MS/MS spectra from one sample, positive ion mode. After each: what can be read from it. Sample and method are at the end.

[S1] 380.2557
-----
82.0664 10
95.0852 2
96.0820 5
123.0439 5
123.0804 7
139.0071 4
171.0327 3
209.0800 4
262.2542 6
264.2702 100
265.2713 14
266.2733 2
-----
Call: The ion is C18H39NO5P+. This scan alone may not settle the call. Much of the strong signal is not assigned to this ion. RT 6.3 min.

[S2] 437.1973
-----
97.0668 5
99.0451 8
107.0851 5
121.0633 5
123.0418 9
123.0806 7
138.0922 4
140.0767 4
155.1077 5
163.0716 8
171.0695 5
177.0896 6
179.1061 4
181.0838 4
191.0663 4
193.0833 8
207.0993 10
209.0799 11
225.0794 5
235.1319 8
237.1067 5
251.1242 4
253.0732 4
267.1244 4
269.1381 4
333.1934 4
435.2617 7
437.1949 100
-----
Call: Tentative composition C24H30NaO6+. This scan alone may not settle the call. (p = 0.70). RT 6.3 min.
Peak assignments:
97.0668: C6H9O+
99.0451: C5H7O2+
121.0633: C6H10NaO+
155.1077: C9H15O2+
177.0896: C9H14NaO2+
179.1061: C9H16NaO2+
181.0838: C8H14NaO3+
207.0993: C10H16NaO3+
225.0794: C11H13O5+
235.1319: C12H20NaO3+
253.0732: C12H13O6+
269.1381: C12H22NaO5+
437.1949: precursor

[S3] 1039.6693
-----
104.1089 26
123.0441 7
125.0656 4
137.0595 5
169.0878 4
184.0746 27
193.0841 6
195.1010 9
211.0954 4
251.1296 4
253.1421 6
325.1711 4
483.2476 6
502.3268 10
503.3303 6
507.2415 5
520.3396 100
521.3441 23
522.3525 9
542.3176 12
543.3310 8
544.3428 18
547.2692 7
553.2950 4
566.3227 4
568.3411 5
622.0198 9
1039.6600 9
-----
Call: The ion is C52H101N2O14P2+. Another ion of the same compound would help confirm this. Much of the strong signal is not assigned to this ion. RT 6.8 min.

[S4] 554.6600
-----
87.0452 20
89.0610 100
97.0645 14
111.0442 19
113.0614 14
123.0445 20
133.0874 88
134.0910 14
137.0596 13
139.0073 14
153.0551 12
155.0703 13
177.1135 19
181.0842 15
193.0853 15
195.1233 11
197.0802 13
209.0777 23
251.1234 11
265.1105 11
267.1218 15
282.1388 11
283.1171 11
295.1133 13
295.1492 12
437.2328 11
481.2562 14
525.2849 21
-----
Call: Fragments with one fitting formula: 113.0614 C6H9O2+, 89.0610 C4H9O2+, 87.0452 C4H7O2+. RT 4.7 min.

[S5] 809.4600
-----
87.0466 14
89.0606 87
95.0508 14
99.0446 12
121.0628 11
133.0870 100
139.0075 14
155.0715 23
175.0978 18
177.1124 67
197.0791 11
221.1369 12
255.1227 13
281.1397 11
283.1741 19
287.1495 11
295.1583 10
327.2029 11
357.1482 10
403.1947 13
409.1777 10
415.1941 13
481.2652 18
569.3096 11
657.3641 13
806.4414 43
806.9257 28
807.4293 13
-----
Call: Fragments with one fitting formula: 95.0508 C6H7O+, 89.0606 C4H9O2+. RT 4.7 min.

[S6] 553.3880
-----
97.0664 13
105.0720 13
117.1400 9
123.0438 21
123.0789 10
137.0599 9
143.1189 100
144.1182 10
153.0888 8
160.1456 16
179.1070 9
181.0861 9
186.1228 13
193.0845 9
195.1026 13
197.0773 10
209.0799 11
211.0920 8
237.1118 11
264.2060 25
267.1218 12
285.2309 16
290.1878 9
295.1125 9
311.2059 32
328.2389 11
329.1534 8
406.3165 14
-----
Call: Fragments with one fitting formula: 160.1456 C7H18N3O+, 117.1400 C6H17N2+, 105.0720 C8H9+, 97.0664 C6H9O+. RT 5.9 min.

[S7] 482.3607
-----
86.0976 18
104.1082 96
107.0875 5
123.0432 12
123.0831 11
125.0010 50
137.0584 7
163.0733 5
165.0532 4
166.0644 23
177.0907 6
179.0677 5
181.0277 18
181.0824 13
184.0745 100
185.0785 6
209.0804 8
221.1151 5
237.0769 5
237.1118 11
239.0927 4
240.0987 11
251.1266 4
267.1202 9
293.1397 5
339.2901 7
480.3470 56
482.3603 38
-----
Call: Probably LPC O-16:0, C24H52NO6P, as [M+H]+. (p = 0.72). RT 7.2 min.
Peak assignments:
86.0976: C5H12N+
104.1082: C5H14NO+
107.0875: C8H11+
125.0010: C2H6O4P+
166.0644: C5H13NO3P+
181.0277: C5H10O5P+
184.0745: C5H15NO4P+
339.2901: C21H39O3+
482.3603: precursor

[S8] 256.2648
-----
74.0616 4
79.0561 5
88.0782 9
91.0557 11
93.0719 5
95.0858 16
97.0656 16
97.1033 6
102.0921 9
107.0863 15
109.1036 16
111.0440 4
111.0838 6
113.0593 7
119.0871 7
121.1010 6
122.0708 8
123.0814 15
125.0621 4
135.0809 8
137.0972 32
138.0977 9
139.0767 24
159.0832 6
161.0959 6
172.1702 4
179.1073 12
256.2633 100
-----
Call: The ion is C16H34NO+. This scan alone may not settle the call. RT 8.3 min.

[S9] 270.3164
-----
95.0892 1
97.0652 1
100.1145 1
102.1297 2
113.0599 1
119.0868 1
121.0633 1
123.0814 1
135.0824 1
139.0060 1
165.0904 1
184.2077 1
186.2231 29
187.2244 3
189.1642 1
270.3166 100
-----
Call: The ion is C18H40N+. This scan alone may not settle the call. (p = 0.97). RT 6.7 min.
Peak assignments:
102.1297: C6H16N+
184.2077: C12H26N+ loss of C6H14
186.2231: C12H28N+ loss of C6H12
270.3166: precursor

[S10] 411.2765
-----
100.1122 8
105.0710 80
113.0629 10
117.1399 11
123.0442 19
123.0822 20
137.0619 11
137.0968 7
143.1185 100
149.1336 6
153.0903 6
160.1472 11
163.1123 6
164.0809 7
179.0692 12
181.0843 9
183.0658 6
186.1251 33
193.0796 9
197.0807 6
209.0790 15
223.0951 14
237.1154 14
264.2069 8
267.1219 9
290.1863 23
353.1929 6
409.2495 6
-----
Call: Likely CC(NC(=O)NCCCCCCNC(=O)NC(C)c1ccccc1)c1ccccc1 (C24H34N4O2, [M+H]+). Likely class: Benzene and substituted derivatives. (p = 0.75). RT 5.8 min.
Peak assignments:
100.1122: C6H14N+
105.0710: C8H9+
117.1399: C6H17N2+
137.0968: C9H13O+
143.1185: C7H15N2O+
149.1336: C11H17+
163.1123: C11H15O+
186.1251: C8H16N3O2+
290.1863: C16H24N3O2+
Ranked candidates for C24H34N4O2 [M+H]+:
0.75 CC(NC(=O)NCCCCCCNC(=O)NC(C)c1ccccc1)c1ccccc1
0.25 not listed

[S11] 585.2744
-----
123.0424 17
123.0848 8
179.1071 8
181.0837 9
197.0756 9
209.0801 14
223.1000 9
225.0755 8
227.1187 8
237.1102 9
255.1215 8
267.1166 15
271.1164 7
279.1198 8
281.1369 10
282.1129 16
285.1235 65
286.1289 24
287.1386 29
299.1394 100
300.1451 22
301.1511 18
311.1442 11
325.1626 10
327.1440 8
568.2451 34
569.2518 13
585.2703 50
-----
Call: Tentative composition C33H37N4O6+. (p = 0.69). RT 5.3 min.
Peak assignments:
179.1071: C11H15O2+
181.0837: C5H13N2O5+
227.1187: C14H15N2O+
271.1164: C20H15O+
279.1198: C22H15+
281.1369: C22H17+
287.1386: C11H19N4O5+
301.1511: C12H21N4O5+
325.1626: C24H21O+
568.2451: C33H34N3O6+ loss of NH3
585.2703: precursor
Ranked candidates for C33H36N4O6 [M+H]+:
0.14 C=CC1=C(C)C(=O)NC1=Cc1[nH]c(Cc2[nH]c(C=C3N=C4OCCC4=C3C)c(C)c2CCC(=O)O)c(CCC(=O)O)c1C
0.13 C=C=c1c(C)c(O)[nH]c1=Cc1[nH]c(Cc2[nH]c(C=c3[nH]c(O)c(C)c3=C=C)c(C)c2CCC(=O)O)c(CCC(=O)O)c1C
0.11 Lumirubin, C=CC1=C(C)C(=Cc2[nH]c(CC3=C(CCC(=O)O)C4(C)CC=C5C(=CC4=N3)NC(=O)C5C)c(CCC(=O)O)c2C)NC1=O
0.04 CC=C1C(=Cc2[nH]c(C=c3[nH]c4c(c3CCC(=O)O)CCC3=C(CC)C(=O)N=C3C=4)c(CCC(=O)O)c2C)NC(=O)C1C
0.58 not listed

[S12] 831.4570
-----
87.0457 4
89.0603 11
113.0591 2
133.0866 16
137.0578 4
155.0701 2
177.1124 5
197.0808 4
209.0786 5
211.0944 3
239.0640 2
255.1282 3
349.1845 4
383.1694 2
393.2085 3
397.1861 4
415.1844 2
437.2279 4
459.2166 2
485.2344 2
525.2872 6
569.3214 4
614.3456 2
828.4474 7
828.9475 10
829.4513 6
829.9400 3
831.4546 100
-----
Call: Fragments with one fitting formula: 89.0603 C4H9O2+, 87.0457 C4H7O2+. RT 4.7 min.

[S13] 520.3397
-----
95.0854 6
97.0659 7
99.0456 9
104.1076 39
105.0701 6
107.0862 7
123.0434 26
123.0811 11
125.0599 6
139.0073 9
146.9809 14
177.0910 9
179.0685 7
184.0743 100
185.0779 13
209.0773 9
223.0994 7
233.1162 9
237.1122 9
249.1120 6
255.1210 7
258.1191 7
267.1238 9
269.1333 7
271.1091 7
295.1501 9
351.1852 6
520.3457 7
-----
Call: Tentatively the lipid LPC 18:2 (C26H50NO7P, [M+H]+). (p = 0.52). RT 7.0 min.
Peak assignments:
95.0854: C7H11+
97.0659: C6H9O+
99.0456: C5H7O2+
104.1076: C5H14NO+
105.0701: C8H9+
107.0862: C8H11+
125.0599: C7H9O2+
177.0910: C11H13O2+
184.0743: C5H15NO4P+
223.0994: C12H15O4+
520.3457: precursor

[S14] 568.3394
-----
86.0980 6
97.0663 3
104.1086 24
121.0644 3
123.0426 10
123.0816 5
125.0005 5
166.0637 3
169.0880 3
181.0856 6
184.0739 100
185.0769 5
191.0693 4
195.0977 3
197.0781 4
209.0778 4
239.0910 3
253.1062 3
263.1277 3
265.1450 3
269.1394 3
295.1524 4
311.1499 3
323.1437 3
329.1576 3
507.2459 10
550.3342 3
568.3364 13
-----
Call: Probably LPC 22:6, C30H50NO7P, as [M+H]+. (p = 0.72). RT 6.8 min.
Peak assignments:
86.0980: C5H12N+
104.1086: C5H14NO+
125.0005: C2H6O4P+
184.0739: C5H15NO4P+

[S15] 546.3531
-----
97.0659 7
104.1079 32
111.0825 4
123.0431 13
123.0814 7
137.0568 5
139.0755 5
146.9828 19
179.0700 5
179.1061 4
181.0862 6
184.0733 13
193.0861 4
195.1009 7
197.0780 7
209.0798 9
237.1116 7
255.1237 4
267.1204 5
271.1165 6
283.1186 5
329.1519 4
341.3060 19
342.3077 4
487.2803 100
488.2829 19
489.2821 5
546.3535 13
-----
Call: Tentatively the lipid LPC 18:0 (C26H54NO7P, [M+Na]+). (p = 0.50). RT 7.7 min.
Peak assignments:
97.0659: C6H9O+
104.1079: C5H14NO+
111.0825: C7H11O+
139.0755: C8H11O2+
146.9828: C2H5NaO4P+
179.1061: C9H16NaO2+
341.3060: C21H41O3+
487.2803: C23H45NaO7P+ loss of C3H9N
546.3535: precursor

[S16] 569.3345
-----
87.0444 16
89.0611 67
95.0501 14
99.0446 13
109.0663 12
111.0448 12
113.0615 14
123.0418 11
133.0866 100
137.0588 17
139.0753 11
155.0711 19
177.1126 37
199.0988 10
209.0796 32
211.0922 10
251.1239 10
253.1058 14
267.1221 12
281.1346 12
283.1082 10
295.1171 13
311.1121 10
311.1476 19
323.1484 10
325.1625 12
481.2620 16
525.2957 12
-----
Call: Tentative composition C30H49O10+. This scan alone may not settle the call. (p = 0.78). RT 4.7 min.
Peak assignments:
87.0444: C4H7O2+
89.0611: C4H9O2+
95.0501: C6H7O+
99.0446: C5H7O2+
109.0663: C7H9O+
111.0448: C6H7O2+
113.0615: C6H9O2+
133.0866: C6H13O3+
139.0753: C8H11O2+
155.0711: C8H11O3+
177.1126: C8H17O4+
199.0988: C10H15O4+
281.1346: C22H17+
311.1476: C23H19O+
481.2620: C29H37O6+ loss of CH12O4

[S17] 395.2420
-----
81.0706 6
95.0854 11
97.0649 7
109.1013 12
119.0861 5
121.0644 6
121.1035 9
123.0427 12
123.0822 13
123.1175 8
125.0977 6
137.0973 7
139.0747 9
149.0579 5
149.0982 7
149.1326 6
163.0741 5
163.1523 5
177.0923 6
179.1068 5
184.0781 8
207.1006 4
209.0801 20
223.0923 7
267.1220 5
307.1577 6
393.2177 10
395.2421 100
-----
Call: Tentative composition C20H36NaO6+. This scan alone may not settle the call. (p = 0.71). RT 8.1 min.
Peak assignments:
81.0706: C6H9+
95.0854: C7H11+
97.0649: C6H9O+
109.1013: C8H13+
119.0861: C9H11+
121.0644: C6H10NaO+
121.1035: C9H13+
123.1175: C9H15+
125.0977: C8H13O+
137.0973: C9H13O+
139.0747: C6H12NaO2+
149.0579: C7H10NaO2+
149.0982: C10H13O+
163.0741: C8H12NaO2+
177.0923: C11H13O2+
207.1006: C10H16NaO3+
395.2421: precursor

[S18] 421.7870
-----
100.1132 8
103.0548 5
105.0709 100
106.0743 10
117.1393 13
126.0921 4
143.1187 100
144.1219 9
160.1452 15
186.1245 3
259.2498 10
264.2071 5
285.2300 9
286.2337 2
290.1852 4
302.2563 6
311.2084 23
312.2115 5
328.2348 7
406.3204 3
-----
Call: Fragments with one fitting formula: 160.1452 C7H18N3O+, 117.1393 C6H17N2+, 105.0709 C8H9+, 103.0548 C8H7+, 100.1132 C6H14N+. RT 7.0 min.

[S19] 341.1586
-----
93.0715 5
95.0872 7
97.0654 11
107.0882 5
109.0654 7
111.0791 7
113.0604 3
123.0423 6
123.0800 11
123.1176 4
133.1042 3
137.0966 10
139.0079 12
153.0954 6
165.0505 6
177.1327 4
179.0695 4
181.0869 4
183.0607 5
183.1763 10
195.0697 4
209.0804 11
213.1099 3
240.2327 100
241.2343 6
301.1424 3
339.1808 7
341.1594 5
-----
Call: Tentative composition C15H26NaO7+. The call may need more than this one scan. Much of the strong signal is not assigned to this ion. RT 5.7 min.

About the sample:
Species named by the depositors: Homo sapiens
Mass spectrometer: maXis
Sample: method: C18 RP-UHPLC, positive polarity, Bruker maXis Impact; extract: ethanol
Project: CIAO C18-LC-MS/MS Positive Polarity
Keywords: fecal, plasma, food
